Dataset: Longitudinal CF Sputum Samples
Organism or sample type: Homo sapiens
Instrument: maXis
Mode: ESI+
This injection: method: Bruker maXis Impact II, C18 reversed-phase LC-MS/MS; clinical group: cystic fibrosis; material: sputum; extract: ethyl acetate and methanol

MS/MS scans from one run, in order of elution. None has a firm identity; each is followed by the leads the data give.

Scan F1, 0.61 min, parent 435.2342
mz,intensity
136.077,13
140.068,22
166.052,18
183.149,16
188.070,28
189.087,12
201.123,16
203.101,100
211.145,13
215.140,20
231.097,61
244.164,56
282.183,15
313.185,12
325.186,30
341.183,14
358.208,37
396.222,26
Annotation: Formula: undetermined. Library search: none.

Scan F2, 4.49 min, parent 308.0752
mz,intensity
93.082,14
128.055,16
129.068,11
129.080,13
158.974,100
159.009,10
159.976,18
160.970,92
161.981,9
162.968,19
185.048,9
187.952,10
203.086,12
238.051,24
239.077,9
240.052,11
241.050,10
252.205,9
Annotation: Formula: undetermined. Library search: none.

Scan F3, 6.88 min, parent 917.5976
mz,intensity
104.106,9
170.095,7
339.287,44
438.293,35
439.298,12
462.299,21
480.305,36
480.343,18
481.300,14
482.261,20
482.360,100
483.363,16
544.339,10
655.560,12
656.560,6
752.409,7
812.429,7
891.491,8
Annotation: By mass alone: 170.095 C12H12N+, 104.106 C5H14NO+. Formula: undetermined. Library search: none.

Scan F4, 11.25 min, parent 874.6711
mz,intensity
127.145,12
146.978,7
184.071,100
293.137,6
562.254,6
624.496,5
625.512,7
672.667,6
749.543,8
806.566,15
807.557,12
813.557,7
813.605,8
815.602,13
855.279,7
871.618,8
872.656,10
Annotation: Tentative composition C52H93NO7P+. This scan alone may not settle the call.
Annotated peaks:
- 624.496 = C40H66NO4+
- 749.543 = C44H78O7P+

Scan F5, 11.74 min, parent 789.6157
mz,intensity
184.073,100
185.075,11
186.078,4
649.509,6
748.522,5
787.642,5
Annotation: Probably PC 36:1, C44H86NO8P, as [M+H]+. The selected precursor is its M+1 isotope peak.

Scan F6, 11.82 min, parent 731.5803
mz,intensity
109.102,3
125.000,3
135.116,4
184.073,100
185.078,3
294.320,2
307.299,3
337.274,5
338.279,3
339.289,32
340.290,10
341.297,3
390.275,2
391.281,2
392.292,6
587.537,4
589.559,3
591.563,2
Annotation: Tentative composition C41H81NO7P+. The selected precursor is its M+1 isotope peak.
